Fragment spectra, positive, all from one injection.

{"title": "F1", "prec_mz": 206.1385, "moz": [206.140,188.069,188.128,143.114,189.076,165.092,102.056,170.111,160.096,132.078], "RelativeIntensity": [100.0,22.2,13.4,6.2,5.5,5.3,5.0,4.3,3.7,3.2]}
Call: Tentative composition C9H20NO4+. Retention time: 91 s.

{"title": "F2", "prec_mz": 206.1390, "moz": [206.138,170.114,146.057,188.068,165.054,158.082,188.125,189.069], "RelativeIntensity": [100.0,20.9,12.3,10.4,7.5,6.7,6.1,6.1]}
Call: Tentative composition C9H20NO4+. Retention time: 93 s.

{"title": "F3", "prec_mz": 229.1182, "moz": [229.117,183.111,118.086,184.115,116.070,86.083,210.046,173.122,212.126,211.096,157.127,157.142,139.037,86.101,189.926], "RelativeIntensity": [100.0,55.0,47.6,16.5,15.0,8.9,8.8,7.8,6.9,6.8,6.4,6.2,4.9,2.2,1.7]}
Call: Likely formula C10H16N2O4 ([M+H]+, ion C10H17N2O4+). Likely class: Carboxylic acids and derivatives. This scan alone may not settle the call. Retention time: 95 s.
Peak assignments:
- 229.117: precursor
- 183.111: C9H15N2O2+
- 118.086: C5H12NO2+
- 116.070: C5H10NO2+
Ranked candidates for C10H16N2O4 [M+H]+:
- 28% Pyroglutamylvaline, CC(C)C(NC(=O)C1CCC(=O)N1)C(=O)O
- 10% 3-(3,6-dioxo-5-propan-2-ylpiperazin-2-yl)propanoic acid, CC(C)C1NC(=O)C(CCC(=O)O)NC1=O
- 62% none of these

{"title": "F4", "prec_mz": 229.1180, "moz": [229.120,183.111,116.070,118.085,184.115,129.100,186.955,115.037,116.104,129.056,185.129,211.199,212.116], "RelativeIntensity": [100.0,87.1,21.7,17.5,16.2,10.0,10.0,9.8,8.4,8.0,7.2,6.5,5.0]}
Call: Likely formula C10H16N2O4 ([M+H]+, ion C10H17N2O4+). Likely class: Carboxylic acids and derivatives. Retention time: 96 s.
Peak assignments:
- 229.120: precursor
- 185.129: C9H17N2O2+
- 183.111: C9H15N2O2+
- 129.100: C6H13N2O+
- 129.056: C6H9O3+
- 118.085: C5H12NO2+
- 116.070: C5H10NO2+
Ranked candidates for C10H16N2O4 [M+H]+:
- 25% Pyroglutamylvaline, CC(C)C(NC(=O)C1CCC(=O)N1)C(=O)O
- 75% none of these

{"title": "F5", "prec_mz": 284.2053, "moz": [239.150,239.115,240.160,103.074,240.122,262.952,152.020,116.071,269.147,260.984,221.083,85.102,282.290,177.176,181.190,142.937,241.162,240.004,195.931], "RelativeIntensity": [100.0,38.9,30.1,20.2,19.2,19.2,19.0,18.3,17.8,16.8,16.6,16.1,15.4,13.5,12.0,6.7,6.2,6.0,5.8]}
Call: Tentative composition C12H30NO6+. This scan alone may not settle the call. Retention time: 99 s.

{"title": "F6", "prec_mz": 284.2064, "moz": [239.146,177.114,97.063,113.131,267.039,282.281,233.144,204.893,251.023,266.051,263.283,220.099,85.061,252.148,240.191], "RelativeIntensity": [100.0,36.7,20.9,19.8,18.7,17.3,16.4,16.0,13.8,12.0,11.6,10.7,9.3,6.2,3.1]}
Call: Losses from the precursor: C2H7N to 239.146. By mass alone: 113.131 C8H17+. Retention time: 101 s.

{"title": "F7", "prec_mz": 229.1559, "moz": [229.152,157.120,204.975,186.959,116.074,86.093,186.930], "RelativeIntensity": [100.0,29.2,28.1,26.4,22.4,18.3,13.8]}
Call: Tentative composition C11H21N2O3+. This scan alone may not settle the call. Retention time: 101 s.

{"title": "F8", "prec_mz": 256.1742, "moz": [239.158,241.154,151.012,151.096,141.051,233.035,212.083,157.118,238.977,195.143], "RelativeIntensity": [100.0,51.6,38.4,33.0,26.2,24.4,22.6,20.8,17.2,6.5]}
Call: Ion formula C10H26NO6+; adduct and structure open. This scan alone may not settle the call. Some main peaks are unassigned, so the spectrum may be mixed. Retention time: 102 s.

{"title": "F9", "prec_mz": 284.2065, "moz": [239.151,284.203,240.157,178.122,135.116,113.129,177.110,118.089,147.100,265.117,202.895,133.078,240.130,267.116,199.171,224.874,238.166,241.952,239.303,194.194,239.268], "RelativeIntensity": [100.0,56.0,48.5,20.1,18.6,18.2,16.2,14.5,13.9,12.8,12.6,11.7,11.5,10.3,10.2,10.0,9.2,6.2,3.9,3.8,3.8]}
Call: Ion formula C12H30NO6+; adduct and structure open. This scan alone may not settle the call. Retention time: 102 s.

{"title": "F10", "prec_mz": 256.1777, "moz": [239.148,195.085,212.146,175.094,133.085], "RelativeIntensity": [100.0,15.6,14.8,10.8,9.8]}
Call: [M+NH4]+ of C10H22O6, probably pentaethylene glycol, OCCOCCOCCOCCOCCO. This scan alone may not settle the call. Retention time: 103 s.
Peak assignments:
- 239.148: C10H23O6+
- 175.094: C8H15O4+
- 133.085: C6H13O3+ (*CCOCCOCCO)
Ranked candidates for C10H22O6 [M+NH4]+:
- 79% pentaethylene glycol, OCCOCCOCCOCCOCCO
- 21% none of these

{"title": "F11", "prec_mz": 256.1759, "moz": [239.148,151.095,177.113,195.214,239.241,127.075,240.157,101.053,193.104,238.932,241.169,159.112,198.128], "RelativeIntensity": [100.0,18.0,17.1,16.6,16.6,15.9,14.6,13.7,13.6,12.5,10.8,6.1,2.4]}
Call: [M+NH4]+ of C10H22O6, probably pentaethylene glycol, OCCOCCOCCOCCOCCO. This scan alone may not settle the call. Retention time: 104 s.
Peak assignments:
- 239.148: C10H23O6+
- 177.113: C8H17O4+ (*CCOCCOCCOCCO)
- 151.095: C6H15O4+ (*OCCOCCOCCO)
- 127.075: C7H11O2+
Ranked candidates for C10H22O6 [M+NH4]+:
- 82% pentaethylene glycol, OCCOCCOCCOCCOCCO
- 18% none of these

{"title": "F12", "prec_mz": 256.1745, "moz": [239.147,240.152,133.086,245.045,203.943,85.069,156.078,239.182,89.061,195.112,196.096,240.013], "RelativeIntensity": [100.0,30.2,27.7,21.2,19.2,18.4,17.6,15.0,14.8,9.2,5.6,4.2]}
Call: [M+NH4]+ of C10H22O6, probably pentaethylene glycol, OCCOCCOCCOCCOCCO. Retention time: 107 s.
Peak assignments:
- 239.147: C10H23O6+
- 133.086: C6H13O3+ (*CCOCCOCCO)
- 89.061: C4H9O2+ (*CCOCCO)
Ranked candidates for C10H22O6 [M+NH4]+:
- 83% pentaethylene glycol, OCCOCCOCCOCCOCCO
- 17% none of these

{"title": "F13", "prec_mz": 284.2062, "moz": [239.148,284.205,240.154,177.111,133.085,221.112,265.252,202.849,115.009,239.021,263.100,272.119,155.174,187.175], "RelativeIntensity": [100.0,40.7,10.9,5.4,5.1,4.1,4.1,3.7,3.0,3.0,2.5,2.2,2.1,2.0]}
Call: Likely formula C12H26O6 ([M+NH4]+, ion C12H30NO6+). Likely class: Organooxygen compounds. This scan alone may not settle the call. Retention time: 109 s.
Peak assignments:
- 284.205: precursor
- 239.148: C10H23O6+
- 133.085: C6H13O3+
Ranked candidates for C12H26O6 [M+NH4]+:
- 49% 3,6,9,12,15-Pentaoxaheptadecan-1-ol, CCOCCOCCOCCOCCOCCO
- 51% none of these

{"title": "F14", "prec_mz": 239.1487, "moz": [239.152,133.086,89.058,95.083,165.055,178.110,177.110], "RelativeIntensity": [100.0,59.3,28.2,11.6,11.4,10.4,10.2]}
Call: [M+H]+ of C10H22O6, probably pentaethylene glycol, OCCOCCOCCOCCOCCO. Likely class: Organooxygen compounds. Retention time: 109 s.
Peak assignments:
- 177.110: C8H17O4+ (*CCOCCOCCOCCO)
- 133.086: C6H13O3+ (*CCOCCOCCO)
- 89.058: C4H9O2+ (*CCOCCO)
Ranked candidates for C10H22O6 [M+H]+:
- 86% pentaethylene glycol, OCCOCCOCCOCCOCCO
- 14% none of these

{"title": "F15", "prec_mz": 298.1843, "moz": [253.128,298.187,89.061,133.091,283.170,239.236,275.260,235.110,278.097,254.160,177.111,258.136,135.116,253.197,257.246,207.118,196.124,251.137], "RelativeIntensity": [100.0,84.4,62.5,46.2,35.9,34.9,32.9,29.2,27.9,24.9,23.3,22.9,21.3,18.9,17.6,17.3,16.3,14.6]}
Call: Losses from the precursor: C2H7N to 253.128. By mass alone: 89.061 C4H9O2+. Commonly read as 89.061 (polyethylene glycol unit), though other structures fit. Retention time: 109 s.

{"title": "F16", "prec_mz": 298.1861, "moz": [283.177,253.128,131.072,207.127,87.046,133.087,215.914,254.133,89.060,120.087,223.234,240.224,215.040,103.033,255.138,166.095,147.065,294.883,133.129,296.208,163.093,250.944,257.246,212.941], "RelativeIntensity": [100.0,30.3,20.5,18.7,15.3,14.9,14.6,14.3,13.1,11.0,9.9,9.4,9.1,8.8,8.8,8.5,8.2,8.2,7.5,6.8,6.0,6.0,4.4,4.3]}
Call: Tentative formulas, best first: C12H28NO7+ (score 0.27, explains 51%). Losses from the precursor: C2H7N to 253.128. By mass alone: 89.060 C4H9O2+. Retention time: 112 s.

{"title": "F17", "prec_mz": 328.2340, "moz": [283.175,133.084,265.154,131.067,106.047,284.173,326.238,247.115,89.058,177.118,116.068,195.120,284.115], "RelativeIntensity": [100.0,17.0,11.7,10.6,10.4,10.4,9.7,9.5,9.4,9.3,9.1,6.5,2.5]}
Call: Losses from the precursor: C2H7N to 283.175. By mass alone: 89.058 C4H9O2+. Retention time: 114 s.

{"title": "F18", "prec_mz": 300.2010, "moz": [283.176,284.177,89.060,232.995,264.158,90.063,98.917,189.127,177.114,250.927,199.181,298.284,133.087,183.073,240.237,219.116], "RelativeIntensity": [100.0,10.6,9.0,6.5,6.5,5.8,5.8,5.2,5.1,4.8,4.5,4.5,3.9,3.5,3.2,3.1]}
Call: Tentative composition C12H30NO7+. Another ion of the same compound would help confirm this. Retention time: 114 s.
Peak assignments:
- 283.176: C12H27O7+
- 89.060: C4H9O2+

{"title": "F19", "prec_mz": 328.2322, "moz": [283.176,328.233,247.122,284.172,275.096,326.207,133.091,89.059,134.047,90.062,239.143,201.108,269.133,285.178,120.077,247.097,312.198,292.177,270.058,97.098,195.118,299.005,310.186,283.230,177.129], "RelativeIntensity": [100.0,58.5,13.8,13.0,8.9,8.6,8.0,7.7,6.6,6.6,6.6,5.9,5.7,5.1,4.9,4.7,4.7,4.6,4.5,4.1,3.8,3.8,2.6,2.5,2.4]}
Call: Losses from the precursor: C2H7N to 283.176. By mass alone: 89.059 C4H9O2+. Retention time: 115 s.

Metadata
Sample origin: Homo sapiens
Acquired on: maXis
Preparation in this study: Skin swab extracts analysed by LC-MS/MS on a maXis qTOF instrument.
Material: skin swab extract
Data set: skin swabs
